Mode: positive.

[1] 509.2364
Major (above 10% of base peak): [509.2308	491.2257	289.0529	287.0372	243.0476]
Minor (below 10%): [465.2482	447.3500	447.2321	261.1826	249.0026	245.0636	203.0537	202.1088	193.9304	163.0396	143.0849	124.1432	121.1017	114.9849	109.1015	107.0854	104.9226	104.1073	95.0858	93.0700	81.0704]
Tentative formulas, best first: C24H38NaO10+ (88% of fragment height). If right, neutral C24H38O10, [M+Na]+. If C24H38NaO10+: fragments: 491.2257 C24H36NaO9+, 465.2482 C23H38NaO8+, 289.0529 C9H14NaO9+, 287.0372 C9H12NaO9+, 261.1826 C15H26NaO2+, 245.0636 C8H14NaO7+, 243.0476 C8H12NaO7+, 107.0854 C8H11+, 81.0704 C6H9+. Precursor loses H2O to 491.2257. Retention time: 10.5 min.

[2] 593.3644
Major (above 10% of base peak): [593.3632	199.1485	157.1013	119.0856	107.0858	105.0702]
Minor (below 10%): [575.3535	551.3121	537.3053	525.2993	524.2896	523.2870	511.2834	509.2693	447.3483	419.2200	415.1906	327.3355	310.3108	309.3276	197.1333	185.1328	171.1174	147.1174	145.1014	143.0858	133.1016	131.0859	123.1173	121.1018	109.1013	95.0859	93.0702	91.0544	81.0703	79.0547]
Tentative formulas, best first: C40H49O4+ (85% of fragment height); C28H53N2O11+ (89% of fragment height). If right, neutral C40H48O4, [M+H]+. If C40H49O4+: main product ions: 523.2870 C35H39O4+, 199.1485 C15H19+, 157.1013 C12H13+, 143.0858 C11H11+, 131.0859 C10H11+, 119.0856 C9H11+, 109.1013 C8H13+, 107.0858 C8H11+, 105.0702 C8H9+, 95.0859 C7H11+, 93.0702 C7H9+, 91.0544 C7H7+, 81.0703 C6H9+. Retention time: 12.6 min.

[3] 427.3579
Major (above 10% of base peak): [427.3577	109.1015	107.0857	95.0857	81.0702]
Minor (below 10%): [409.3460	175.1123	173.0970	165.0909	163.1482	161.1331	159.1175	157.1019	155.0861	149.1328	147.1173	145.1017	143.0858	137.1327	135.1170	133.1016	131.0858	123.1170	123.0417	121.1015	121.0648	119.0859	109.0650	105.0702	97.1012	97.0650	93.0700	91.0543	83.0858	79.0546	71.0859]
Low-mass fragments fit 163.1482 C12H19+, 161.1331 C12H17+, 159.1175 C12H15+, 157.1019 C12H13+, 155.0861 C12H11+, 149.1328 C11H17+, 147.1173 C11H15+, 145.1017 C11H13+, 143.0858 C11H11+, 137.1327 C10H17+, 135.1170 C10H15+, 133.1016 C10H13+, 131.0858 C10H11+, 123.1170 C9H15+, 121.1015 C9H13+, 119.0859 C9H11+, 109.1015 C8H13+, 109.0650 C7H9O+, 107.0857 C8H11+, 105.0702 C8H9+, 97.1012 C7H13+, 97.0650 C6H9O+, 95.0857 C7H11+, 93.0700 C7H9+, 91.0543 C7H7+, 83.0858 C6H11+, 81.0702 C6H9+, 79.0546 C6H7+, 71.0859 C5H11+. Retention time: 13.1 min.

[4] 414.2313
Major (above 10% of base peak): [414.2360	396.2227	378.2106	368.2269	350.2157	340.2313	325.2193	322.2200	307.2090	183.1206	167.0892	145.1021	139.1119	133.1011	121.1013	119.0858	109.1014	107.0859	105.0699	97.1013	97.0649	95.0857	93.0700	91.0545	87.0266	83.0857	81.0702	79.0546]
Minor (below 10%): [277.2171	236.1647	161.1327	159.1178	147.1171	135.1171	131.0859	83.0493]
Tentative formulas, best first: C21H36NO5S+ (100% of fragment height). If right, neutral C21H35NO5S, [M+H]+. If C21H36NO5S+: fragments: 396.2227 C21H34NO4S+, 378.2106 C21H32NO3S+, 368.2269 C20H34NO3S+, 350.2157 C20H32NO2S+, 340.2313 C19H34NO2S+, 325.2193 C19H33O2S+, 322.2200 C19H32NOS+, 307.2090 C19H31OS+, 277.2171 C18H29O2+, 236.1647 C14H22NO2+, 183.1206 C11H19S+, 167.0892 C10H15S+, 161.1327 C12H17+, 159.1178 C12H15+, 147.1171 C11H15+, 145.1021 C11H13+, 139.1119 C9H15O+, 135.1171 C10H15+, 133.1011 C10H13+, 131.0859 C10H11+, 121.1013 C9H13+, 119.0858 C9H11+, 109.1014 C8H13+, 107.0859 C8H11+, 105.0699 C8H9+, 97.1013 C7H13+, 97.0649 C6H9O+, 95.0857 C7H11+, 93.0700 C7H9+, 91.0545 C7H7+, 87.0266 C4H7S+, 83.0857 C6H11+, 83.0493 C5H7O+, 81.0702 C6H9+, 79.0546 C6H7+. Precursor loses 2 H2O to 378.2106, CH2O2 to 368.2269, CH2O2 + H2O to 350.2157, C2H2O3 to 340.2313. Retention time: 13.6 min.

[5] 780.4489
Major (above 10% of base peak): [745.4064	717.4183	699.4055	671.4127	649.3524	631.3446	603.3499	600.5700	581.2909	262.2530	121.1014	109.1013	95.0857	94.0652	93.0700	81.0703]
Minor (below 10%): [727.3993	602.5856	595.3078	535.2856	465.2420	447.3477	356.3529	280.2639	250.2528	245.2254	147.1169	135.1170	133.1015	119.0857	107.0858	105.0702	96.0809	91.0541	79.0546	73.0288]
Low-mass fragments fit 147.1169 C11H15+, 135.1170 C10H15+, 121.1014 C9H13+, 119.0857 C9H11+, 109.1013 C8H13+, 107.0858 C8H11+, 105.0702 C8H9+, 95.0857 C7H11+, 94.0652 C6H8N+, 93.0700 C7H9+, 91.0541 C7H7+, 81.0703 C6H9+, 79.0546 C6H7+, 73.0288 C3H5O2+. Retention time: 13.9 min.

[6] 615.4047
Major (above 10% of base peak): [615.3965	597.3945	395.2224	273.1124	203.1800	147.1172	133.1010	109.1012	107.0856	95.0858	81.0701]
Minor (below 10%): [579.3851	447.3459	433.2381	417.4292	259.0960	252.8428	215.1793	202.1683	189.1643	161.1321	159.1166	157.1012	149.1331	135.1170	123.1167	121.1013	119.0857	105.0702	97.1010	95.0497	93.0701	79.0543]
Best ion formula, uncertain: C40H55O5+. Retention time: 14.2 min.
Assigned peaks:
- 79.0543 C6H7+
- 81.0701 C6H9+
- 93.0701 C7H9+
- 95.0858 C7H11+
- 105.0702 C8H9+
- 107.0856 C8H11+
- 109.1012 C8H13+
- 119.0857 C9H11+
- 121.1013 C9H13+
- 123.1167 C9H15+
- 133.1010 C10H13+
- 135.1170 C10H15+
- 147.1172 C11H15+
- 149.1331 C11H17+
- 157.1012 C12H13+
- 159.1166 C12H15+
- 189.1643 C14H21+
- 203.1800 C15H23+
- 215.1793 C16H23+
- 259.0960 C15H15O4+
- 273.1124 C16H17O4+
- 395.2224 C25H31O4+
- 433.2381 C28H33O4+ (C12H22O lost)
- 447.3459 C28H47O4+ (C12H8O lost)
- 579.3851 C40H51O3+ (2 H2O lost)
- 597.3945 C40H53O4+ (H2O lost)

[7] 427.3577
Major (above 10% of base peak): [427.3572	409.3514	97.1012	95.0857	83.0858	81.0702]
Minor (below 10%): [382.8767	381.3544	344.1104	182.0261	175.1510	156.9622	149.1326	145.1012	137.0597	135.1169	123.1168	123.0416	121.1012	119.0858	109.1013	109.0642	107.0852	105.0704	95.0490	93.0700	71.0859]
C29H47O2+; most likely C29H46O2 as [M+H]+. No structure assigned. Retention time: 14.3 min.
Assigned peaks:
- 71.0859 C5H11+
- 81.0702 C6H9+
- 83.0858 C6H11+
- 93.0700 C7H9+
- 95.0490 C6H7O+
- 95.0857 C7H11+
- 97.1012 C7H13+
- 105.0704 C8H9+
- 107.0852 C8H11+
- 109.0642 C7H9O+
- 109.1013 C8H13+
- 119.0858 C9H11+
- 121.1012 C9H13+
- 123.1168 C9H15+
- 135.1169 C10H15+
- 137.0597 C8H9O2+
- 145.1012 C11H13+
- 149.1326 C11H17+
- 427.3572 C29H47O2+ (precursor)
Structure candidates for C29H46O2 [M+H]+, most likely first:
- Stigmast-4-ene-3,6-dione, CCC(CCC(C)C1CCC2C3CC(=O)C4=CC(=O)CCC4(C)C3CCC12C)C(C)C 0.36
- CCC(CCC(C)C1CCC2(C)C1CCC1C2CC(=O)C2=CC(=O)CCC21C)C(C)C 0.08
- not listed 0.56

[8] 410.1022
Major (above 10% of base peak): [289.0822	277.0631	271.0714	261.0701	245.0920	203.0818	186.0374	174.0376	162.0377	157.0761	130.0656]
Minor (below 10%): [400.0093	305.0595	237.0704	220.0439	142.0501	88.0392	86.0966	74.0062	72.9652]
C17H20N3O7S+; most likely C17H19N3O7S as [M+H]+. No structure assigned. Retention time: 15.6 min.
Assigned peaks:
- 74.0062 C2H4NS+
- 86.0966 C5H12N+
- 88.0392 C3H6NO2+
- 130.0656 C9H8N+
- 142.0501 C6H8NO3+
- 157.0761 C10H9N2+
- 162.0377 C9H8NS+
- 174.0376 C10H8NS+
- 186.0374 C11H8NS+
- 203.0818 C11H11N2O2+
- 220.0439 C11H10NO2S+ (C6H10N2O5 lost)
- 237.0704 C11H13N2O2S+ (C6H7NO5 lost)
- 245.0920 C13H13N2O3+ (C4H7NO4S lost)
- 261.0701 C13H13N2O2S+ (C4H7NO5 lost)
- 271.0714 C14H11N2O4+ (C3H9NO3S lost)
- 277.0631 C10H15NO6S+•
- 289.0822 C14H13N2O5+ (C3H7NO2S lost)
- 305.0595 C14H13N2O4S+ (C3H7NO3 lost)
Structure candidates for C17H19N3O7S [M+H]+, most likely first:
- NC(CSc1[nH]c2ccccc2c1CC(NC(=O)CC(=O)O)C(=O)O)C(=O)O (in silico) 0.07
- CC(=O)NC(Cc1c(SCC(N)C(=O)O)[nH]c2ccccc12)(C(=O)O)C(=O)O (in silico) 0.03
- not listed 0.90

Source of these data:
Species named by the depositors: Solanum lycopersicum
Mass spectrometer: Q Exactive
Preparation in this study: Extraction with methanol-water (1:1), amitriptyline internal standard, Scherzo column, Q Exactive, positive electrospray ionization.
Extract: methanol-water (1:1)
Method: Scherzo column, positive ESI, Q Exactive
Study: Tomato Endophyte Positive Mode
